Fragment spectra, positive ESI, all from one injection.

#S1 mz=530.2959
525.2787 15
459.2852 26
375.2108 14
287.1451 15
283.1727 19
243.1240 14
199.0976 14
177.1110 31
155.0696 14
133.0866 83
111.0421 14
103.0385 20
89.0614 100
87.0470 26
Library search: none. No formula scored well. By mass alone: 103.0385 C4H7O3+, 89.0614 C4H9O2+. Possible markers: 89.0614 (polyethylene glycol unit). RT = 2.8 min

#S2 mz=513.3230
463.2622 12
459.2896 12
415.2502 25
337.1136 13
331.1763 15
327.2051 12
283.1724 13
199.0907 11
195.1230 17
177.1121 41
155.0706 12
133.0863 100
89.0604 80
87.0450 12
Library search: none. No formula scored well. By mass alone: 89.0604 C4H9O2+, 87.0450 C4H7O2+. Possible markers: 89.0604 (polyethylene glycol unit). RT = 2.9 min

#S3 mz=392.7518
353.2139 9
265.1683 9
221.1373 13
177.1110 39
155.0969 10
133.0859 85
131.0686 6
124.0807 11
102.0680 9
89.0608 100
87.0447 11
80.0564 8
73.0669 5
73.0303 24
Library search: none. No formula scored well. By mass alone: 89.0608 C4H9O2+, 87.0447 C4H7O2+. Possible markers: 89.0608 (polyethylene glycol unit). RT = 2.8 min

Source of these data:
Species: Homo sapiens
Acquired on: Q-Tof Premier
Study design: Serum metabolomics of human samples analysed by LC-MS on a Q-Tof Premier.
This injection: material: serum; method: Q-Tof Premier
Project: serum metabolomics
Keywords: serum, metabolomics
